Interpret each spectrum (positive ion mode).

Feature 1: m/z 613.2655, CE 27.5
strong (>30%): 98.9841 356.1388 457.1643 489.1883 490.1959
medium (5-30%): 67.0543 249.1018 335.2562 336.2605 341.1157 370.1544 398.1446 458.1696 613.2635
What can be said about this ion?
Low-mass fragments fit 67.0543 C5H7+.

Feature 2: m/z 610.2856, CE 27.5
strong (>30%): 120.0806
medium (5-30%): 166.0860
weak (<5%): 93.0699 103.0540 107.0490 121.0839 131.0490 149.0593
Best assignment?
Candidate ion formulas, none certain: C30H44NO12+ (94% of fragment height). Top candidate: [M+NH4]+ of C30H40O12. If C30H44NO12+: main product ions: 166.0860 C9H12NO2+, 103.0540 C8H7+.

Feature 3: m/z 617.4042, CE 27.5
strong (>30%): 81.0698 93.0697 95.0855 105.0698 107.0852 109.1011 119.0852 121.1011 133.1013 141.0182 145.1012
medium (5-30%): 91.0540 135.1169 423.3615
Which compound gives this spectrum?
Candidate ion formulas, none certain: C36H57O8+ (100% of fragment height). Top candidate: [M+H]+ of C36H56O8. If C36H57O8+: peaks explained: 423.3615 C30H47O+, 145.1012 C11H13+, 141.0182 C6H5O4+, 135.1169 C10H15+, 133.1013 C10H13+, 121.1011 C9H13+, 119.0852 C9H11+, 109.1011 C8H13+, 107.0852 C8H11+, 105.0698 C8H9+, 95.0855 C7H11+, 93.0697 C7H9+, 91.0540 C7H7+, 81.0698 C6H9+.

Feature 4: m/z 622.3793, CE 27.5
strong (>30%): 67.0542 [C5H7+] 81.0697 [C6H9+] 95.0853 [C7H11+] 97.0282 [C5H5O2+] 99.0438 [C5H7O2+] 127.0387 [C6H7O3+] 263.2363 [C18H31O+] 425.2885 [C24H41O6+]
medium (5-30%): 69.0335 [C4H5O+] 69.0698 [C5H9+] 79.0541 [C6H7+] 85.0282 [C4H5O2+] 93.0697 [C7H9+] 109.1010 [C8H13+]
Best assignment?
Tentatively CCCCCC=CCC=CCCCCCCCC(=O)OCC1OC(OC2OC(CO)C(O)C(O)C2O)C(O)C(O)C1O or a related isomer (C30H52O12, [M+NH4]+). (p = 0.52).
Possible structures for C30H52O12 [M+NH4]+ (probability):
  CCCCCC=CCC=CCCCCCCCC(=O)OCC1(OC2OC(CO)C(O)C(O)C2O)OC(CO)C(O)C1O: 0.06
  CCCCCC=CCC=CCCCCCCCC(=O)OCC1OC(OC2(CO)OC(CO)C(O)C2O)C(O)C(O)C1O: 0.06
  CCCCCC=CCC=CCCCCCCCC(=O)OCC1OC(CO)(OC2OC(CO)C(O)C(O)C2O)C(O)C1O: 0.03
  CCCCCC=CCC=CCCCCCCCC(=O)OCC1OC(OC2OC(CO)C(O)C(O)C2O)C(O)C(O)C1O: 0.03
  none of these: 0.82

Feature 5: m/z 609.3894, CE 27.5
strong (>30%): 273.1114 [C16H17O4+]
medium (5-30%): 198.0672 [C13H10O2+•] 199.0750 [C13H11O2+] 211.0749 [C14H11O2+] 213.0554 213.0905 [C14H13O2+] 226.0616 227.0697 [C14H11O3+] 241.0853 [C15H13O3+] 259.0959 [C15H15O4+] 271.0958 [C16H15O4+]
weak (<5%): 153.0694 [C12H9+] 185.0959 [C13H13O+] 228.0781
What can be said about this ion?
C36H53N2O6+; most likely C36H52N2O6 as [M+H]+. No structure assigned. Class: Benzene and substituted derivatives. (p = 0.89).
Possible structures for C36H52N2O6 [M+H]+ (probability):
  COc1cc(CNC(=O)CCCCC=CC(C)C)cc(-c2cc(CNC(=O)CCCCC=CC(C)C)cc(OC)c2O)c1O: 0.30
  COc1c(O)ccc(CNC(=O)CCCCC=CC(C)C)c1-c1c(CNC(=O)CCCCC=CC(C)C)ccc(O)c1OC: 0.06
  COc1cc(CNC(=O)CCCCC=CC(C)C)cc(-c2c(CNC(=O)CCCCC=CC(C)C)ccc(O)c2OC)c1O: 0.04
  none of these: 0.60

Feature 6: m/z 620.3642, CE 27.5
strong (>30%): 67.0543 [C5H7+] 69.0335 [C4H5O+] 79.0541 [C6H7+] 81.0698 [C6H9+] 85.0283 [C4H5O2+] 91.0540 [C7H7+] 93.0698 [C7H9+] 95.0853 [C7H11+] 97.0283 [C5H5O2+] 107.0855 [C8H11+] 121.1010 [C9H13+] 127.0388 [C6H7O3+]
medium (5-30%): 105.0697 [C8H9+] 119.0853 [C9H11+]
What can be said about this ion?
Tentatively CCC=CCC=CCC=CCCCCCCCC(=O)OCC1OC(CO)(OC2OC(CO)C(O)C(O)C2O)C(O)C1O or a related isomer (C30H50O12, [M+NH4]+). (p = 0.51).
Possible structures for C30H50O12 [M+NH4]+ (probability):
  CCC=CCC=CCC=CCCCCCCCC(=O)OCC1OC(CO)(OC2OC(CO)C(O)C(O)C2O)C(O)C1O: 0.07
  CCC=CCC=CCC=CCCCCCCCC(=O)OCC1OC(OC2(CO)OC(CO)C(O)C2O)C(O)C(O)C1O: 0.07
  CCC=CCC=CCC=CCCCCCCCC(=O)OCC1(OC2OC(CO)C(O)C(O)C2O)OC(CO)C(O)C1O: 0.07
  none of these: 0.79

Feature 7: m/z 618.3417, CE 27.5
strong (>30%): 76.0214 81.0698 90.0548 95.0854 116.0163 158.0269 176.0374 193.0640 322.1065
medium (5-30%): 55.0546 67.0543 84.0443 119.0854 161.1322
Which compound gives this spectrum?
Low-mass fragments fit 161.1322 C12H17+, 119.0854 C9H11+, 95.0854 C7H11+, 90.0548 C3H8NO2+, 84.0443 C4H6NO+, 81.0698 C6H9+, 67.0543 C5H7+, 55.0546 C4H7+.

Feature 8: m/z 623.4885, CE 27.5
strong (>30%): 57.0701 [C4H9+] 67.0543 [C5H7+] 69.0699 [C5H9+] 71.0855 [C5H11+] 79.0541 [C6H7+] 81.0698 [C6H9+] 91.0540 [C7H7+] 93.0698 [C7H9+] 95.0854 [C7H11+] 105.0696 [C8H9+] 107.0854 [C8H11+] 131.0858 [C10H11+] 145.1010 [C11H13+] 313.2734 [C19H37O3+]
Best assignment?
C37H67O7+; most likely C37H66O7 as [M+H]+. No structure assigned. (p = 0.87).

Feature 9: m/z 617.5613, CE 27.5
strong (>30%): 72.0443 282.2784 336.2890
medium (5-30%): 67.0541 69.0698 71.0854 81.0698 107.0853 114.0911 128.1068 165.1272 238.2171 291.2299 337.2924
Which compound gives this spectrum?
Candidate ion formulas, none certain: C39H73N2O3+ (90% of fragment height). If C39H73N2O3+: assigned ions: 336.2890 C21H38NO2+, 282.2784 C18H36NO+, 238.2171 C15H28NO+, 165.1272 C11H17O+, 128.1068 C7H14NO+, 114.0911 C6H12NO+, 107.0853 C8H11+, 81.0698 C6H9+, 72.0443 C3H6NO+, 71.0854 C5H11+, 69.0698 C5H9+, 67.0541 C5H7+.

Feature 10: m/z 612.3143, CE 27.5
strong (>30%): 67.0543 [C5H7+] 79.0541 [C6H7+] 81.0697 [C6H9+] 93.0697 [C7H9+] 95.0853 [C7H11+] 98.9840 [H4O4P+] 335.2574 [C21H35O3+]
medium (5-30%): 55.0545 [C4H7+] 69.0699 [C5H9+] 91.0540 [C7H7+] 107.0853 [C8H11+] 109.1010 [C8H13+] 121.1010 [C9H13+] 155.0102 [C3H8O5P+]
Best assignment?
Likely the lipid LPI 18:3 (C27H47O12P, [M+NH4]+). (p = 0.77).

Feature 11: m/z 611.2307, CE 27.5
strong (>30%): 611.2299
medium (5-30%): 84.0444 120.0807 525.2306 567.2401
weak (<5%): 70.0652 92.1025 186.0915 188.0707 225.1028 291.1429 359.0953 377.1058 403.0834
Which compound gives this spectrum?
Losses from the precursor: CO2 to 567.2401, C3H2O3 to 525.2306. Low-mass fragments fit 120.0807 C8H10N+, 84.0444 C4H6NO+, 70.0652 C4H8N+.

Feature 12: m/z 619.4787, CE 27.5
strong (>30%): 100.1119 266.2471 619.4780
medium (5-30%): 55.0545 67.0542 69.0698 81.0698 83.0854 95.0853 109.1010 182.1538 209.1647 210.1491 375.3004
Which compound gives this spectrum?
Candidate ion formulas, none certain: C35H63N4O5+ (100% of fragment height). Top candidate: [M+H]+ of C35H62N4O5. If C35H63N4O5+: main product ions: 375.3004 C23H39N2O2+, 266.2471 C17H32NO+, 210.1491 C12H20NO2+, 209.1647 C12H21N2O+, 182.1538 C11H20NO+, 109.1010 C8H13+, 100.1119 C6H14N+, 95.0853 C7H11+, 83.0854 C6H11+, 81.0698 C6H9+, 69.0698 C5H9+, 67.0542 C5H7+, 55.0545 C4H7+.

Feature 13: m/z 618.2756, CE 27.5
strong (>30%): 69.0335 [C4H5O+] 85.0282 [C4H5O2+] 87.0075 [C3H3O3+] 97.0282 [C5H5O2+] 105.0181 [C3H5O4+] 127.0387 [C6H7O3+] 225.1635 [C17H21+] 243.1741 [C17H23O+] 253.1588 [C18H21O+] 271.1693 [C18H23O2+] 299.1635 [C19H23O3+] 317.1744 [C19H25O4+]
medium (5-30%): 81.0333 [C5H5O+] 105.0698 [C8H9+]
Which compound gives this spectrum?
Best ion formula, uncertain: C28H44NO14+. (p = 0.82).

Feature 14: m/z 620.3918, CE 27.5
strong (>30%): 67.0543 [C5H7+] 81.0697 [C6H9+] 95.0853 [C7H11+] 109.1010 [C8H13+] 491.3722 [C30H51O5+]
medium (5-30%): 55.0545 [C4H7+] 69.0698 [C5H9+] 79.0542 [C6H7+] 83.0852 [C6H11+] 91.0539 [C7H7+] 93.0697 [C7H9+] 107.0854 [C8H11+] 112.9993 [CH6O4P+] 492.3718
Which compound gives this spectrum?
Best ion formula, uncertain: C31H59NO9P+. (p = 0.66).
Possible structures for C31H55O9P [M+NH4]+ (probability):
  CCCCCC=CCC=CCCCCCCCC(=O)OCC(COP(=O)(O)OC)OC(=O)CCCCCCCC=O (in silico): 0.13
  CCCCCC=CCC=CCCCCCCCC(=O)OC(COC(=O)CCCCCCCC=O)COP(=O)(O)OC (in silico): 0.03
  none of these: 0.84

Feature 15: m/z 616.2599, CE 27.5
strong (>30%): 105.0698 [C8H9+] 106.0412 [C7H6O+•] 121.0646 [C8H9O+] 133.0646 [C9H9O+] 149.0596 [C9H9O2+] 161.0595 [C10H9O2+] 177.0544 [C10H9O3+] 181.0493 [C9H9O4+] 181.0855 [C10H13O3+] 209.0807 [C11H13O4+]
medium (5-30%): 91.0541 [C7H7+] 93.0333 [C6H5O+] 153.0908 [C9H13O2+] 193.0857 [C11H13O3+]
Annotation?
Tentatively COc1cc(C=CCO)cc(OC)c1OC(CO)C(O)c1cc(OC)c(OC2OC(CO)C(O)C(O)C2O)c(OC)c1 or a related isomer (C28H38O14, [M+NH4]+). (p = 0.51).

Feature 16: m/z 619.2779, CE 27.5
strong (>30%): 136.0755 [C8H10NO+] 164.0703 [C9H10NO2+] 166.0859 [C9H12NO2+] 239.1175 [C15H15N2O+] 279.1124 [C17H15N2O2+] 297.1227 [C17H17N2O3+] 311.1383 [C18H19N2O3+] 313.1535 [C18H21N2O3+] 339.1330 [C19H19N2O4+] 452.2169 [C25H30N3O5+]
medium (5-30%): 84.0807 [C5H10N+] 140.0705 [C7H10NO2+] 148.0755 [C9H10NO+] 265.1330 [C17H17N2O+]
Annotation?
Best ion formula, uncertain: C33H39N4O8+. (p = 0.59).

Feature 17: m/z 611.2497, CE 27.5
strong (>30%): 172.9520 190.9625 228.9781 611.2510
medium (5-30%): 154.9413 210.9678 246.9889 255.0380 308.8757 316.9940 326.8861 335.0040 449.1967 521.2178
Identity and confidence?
Losses from the precursor: C6H10O5 to 449.1967. Candidate ion formulas, none certain: C28H44NaO11S+ (83% of fragment height).

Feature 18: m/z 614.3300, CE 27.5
strong (>30%): 67.0543 [C5H7+] 81.0698 [C6H9+] 95.0854 [C7H11+] 98.9840 [H4O4P+] 337.2731 [C21H37O3+]
medium (5-30%): 55.0545 [C4H7+] 57.0338 [C3H5O+] 69.0699 [C5H9+] 79.0542 [C6H7+] 83.0854 [C6H11+] 93.0697 [C7H9+] 107.0853 [C8H11+] 109.1011 [C8H13+] 155.0102 [C3H8O5P+]
What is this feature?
Tentatively the lipid LPI 18:2 (C27H49O12P, [M+NH4]+). (p = 0.55).

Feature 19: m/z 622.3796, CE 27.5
strong (>30%): 67.0543 [C5H7+] 69.0335 [C4H5O+] 81.0698 [C6H9+] 85.0283 [C4H5O2+] 93.0697 [C7H9+] 95.0853 [C7H11+] 109.1011 [C8H13+] 127.0387 [C6H7O3+] 263.2363 [C18H31O+]
medium (5-30%): 69.0699 [C5H9+] 79.0540 [C6H7+] 91.0540 [C7H7+] 97.0281 [C5H5O2+] 145.0493 [C6H9O4+]
What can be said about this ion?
Tentatively CCCCCC=CCC=CCCCCCCCC(=O)OCC1OC(OC2OC(CO)C(O)C(O)C2O)C(O)C(O)C1O or a related isomer (C30H52O12, [M+NH4]+). (p = 0.52).
Possible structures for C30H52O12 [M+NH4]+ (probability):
  CCCCCC=CCC=CCCCCCCCC(=O)OCC1(OC2OC(CO)C(O)C(O)C2O)OC(CO)C(O)C1O: 0.06
  CCCCCC=CCC=CCCCCCCCC(=O)OCC1OC(OC2(CO)OC(CO)C(O)C2O)C(O)C(O)C1O: 0.06
  CCCCCC=CCC=CCCCCCCCC(=O)OCC1OC(CO)(OC2OC(CO)C(O)C(O)C2O)C(O)C1O: 0.03
  CCCCCC=CCC=CCCCCCCCC(=O)OCC1OC(OC2OC(CO)C(O)C(O)C2O)C(O)C(O)C1O: 0.03
  none of these: 0.82

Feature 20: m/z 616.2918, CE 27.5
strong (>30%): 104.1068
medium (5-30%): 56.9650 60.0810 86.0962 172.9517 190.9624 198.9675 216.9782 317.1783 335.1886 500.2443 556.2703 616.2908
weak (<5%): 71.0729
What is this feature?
Losses from the precursor: C2H4O2 to 556.2703. Low-mass fragments fit 104.1068 C5H14NO+, 86.0962 C5H12N+, 60.0810 C3H10N+.

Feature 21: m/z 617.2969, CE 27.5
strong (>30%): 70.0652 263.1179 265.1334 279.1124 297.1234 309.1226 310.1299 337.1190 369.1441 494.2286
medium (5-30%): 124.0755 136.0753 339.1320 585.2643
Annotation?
Low-mass fragments fit 136.0753 C8H10NO+, 124.0755 C7H10NO+, 70.0652 C4H8N+.

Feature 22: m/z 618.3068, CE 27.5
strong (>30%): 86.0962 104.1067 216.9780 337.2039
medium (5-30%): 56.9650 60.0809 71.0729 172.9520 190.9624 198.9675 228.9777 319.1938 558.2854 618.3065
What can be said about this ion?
Losses from the precursor: C2H4O2 to 558.2854. Low-mass fragments fit 104.1067 C5H14NO+, 86.0962 C5H12N+, 60.0809 C3H10N+.

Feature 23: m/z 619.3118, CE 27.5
strong (>30%): 76.0214 90.0548 [C3H8NO2+] 158.0266 193.0642 [C14H9O+] 265.1325 [C17H17N2O+] 279.1121 [C17H15N2O2+] 297.1225 [C17H17N2O3+] 309.1229 [C18H17N2O3+] 337.1179 [C19H17N2O4+] 339.1331 [C19H19N2O4+] 462.2012 [C26H28N3O5+] 587.2846 [C33H39N4O6+]
medium (5-30%): 124.0755 [C7H10NO+] 176.0371
Annotation?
C34H43N4O7+; most likely C34H42N4O7 as [M+H]+. No structure assigned. (p = 0.82).
Possible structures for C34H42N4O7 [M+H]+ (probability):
  CCC1=C(C)C(Cc2[nH]c(C3c4[nH]c(CC5NC(=O)C(C)=C5CC)c(C)c4C(=O)C3C(=O)OC)c(CCC(=O)O)c2C)NC1=O (in silico): 0.13
  none of these: 0.87

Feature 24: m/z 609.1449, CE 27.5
strong (>30%): 117.0332 [C8H5O+] 145.0282 [C9H5O2+] 177.0543 [C10H9O3+]
medium (5-30%): 89.0384 [C7H5+] 149.0595 [C9H9O2+] 181.0492 [C9H9O4+]
weak (<5%): 70.0651 91.0540 134.0358 135.0438 [C8H7O2+] 171.0650 178.0578 207.0650 285.0746
Best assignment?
Best ion formula, uncertain: C27H29O16+. (p = 0.73).

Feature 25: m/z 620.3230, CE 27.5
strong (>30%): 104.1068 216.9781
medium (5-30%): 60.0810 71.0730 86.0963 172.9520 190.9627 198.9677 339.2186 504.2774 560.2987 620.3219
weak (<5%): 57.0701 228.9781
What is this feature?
Low-mass fragments fit 104.1068 C5H14NO+, 86.0963 C5H12N+, 60.0810 C3H10N+.

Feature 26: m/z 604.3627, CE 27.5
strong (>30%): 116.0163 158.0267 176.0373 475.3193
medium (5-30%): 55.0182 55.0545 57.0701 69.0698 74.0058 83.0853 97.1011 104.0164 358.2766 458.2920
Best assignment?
Losses from the precursor: C5H7NO3 to 475.3193. Low-mass fragments fit 97.1011 C7H13+, 83.0853 C6H11+, 69.0698 C5H9+, 57.0701 C4H9+, 55.0545 C4H7+, 55.0182 C3H3O+.

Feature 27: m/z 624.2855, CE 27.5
strong (>30%): 69.0335 [C4H5O+] 83.0490 [C5H7O+] 85.0283 [C4H5O2+] 87.0075 [C3H3O3+] 97.0282 [C5H5O2+] 109.1011 [C8H13+] 127.0388 [C6H7O3+] 133.1009 [C10H13+] 209.1532 [C13H21O2+]
medium (5-30%): 81.0698 [C6H9+] 95.0489 [C6H7O+] 107.0853 [C8H11+] 109.0648 [C7H9O+] 121.1010 [C9H13+]
Annotation?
Tentatively CC(CCC1C(CO)=CC(=O)CC1(C)C)OC1OC(COC(=O)CC(=O)O)C(O)C(O)C1OC1OCC(O)(CO)C1O or a related isomer (C27H42O15, [M+NH4]+). (p = 0.51).
Possible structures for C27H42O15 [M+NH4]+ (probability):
  CC(CCC1C(CO)=CC(=O)CC1(C)C)OC1OC(COC(=O)CC(=O)O)C(O)C(O)C1OC1OCC(O)(CO)C1O: 0.23
  none of these: 0.77

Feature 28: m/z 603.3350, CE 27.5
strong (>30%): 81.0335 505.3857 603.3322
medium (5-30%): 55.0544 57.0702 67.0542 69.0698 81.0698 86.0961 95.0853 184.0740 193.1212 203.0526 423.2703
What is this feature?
Losses from the precursor: C6H12O6 to 423.2703. Low-mass fragments fit 95.0853 C7H11+, 86.0961 C5H12N+, 81.0698 C6H9+, 81.0335 C5H5O+, 69.0698 C5H9+, 67.0542 C5H7+, 57.0702 C4H9+, 55.0544 C4H7+.

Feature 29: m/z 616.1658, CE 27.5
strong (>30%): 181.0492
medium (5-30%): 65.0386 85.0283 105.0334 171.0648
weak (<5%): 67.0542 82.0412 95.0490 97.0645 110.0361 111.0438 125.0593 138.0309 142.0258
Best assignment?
Candidate ion formulas, none certain: C29H30NO14+ (97% of fragment height). If C29H30NO14+: peaks explained: 181.0492 C9H9O4+, 171.0648 C8H11O4+, 105.0334 C7H5O+, 85.0283 C4H5O2+, 65.0386 C5H5+.

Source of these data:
Organism listed for the study: Glycine max
Acquired on: Q Exactive
Dataset: Reference metabolome of Glycine max, several tissues, redundant spectra removed
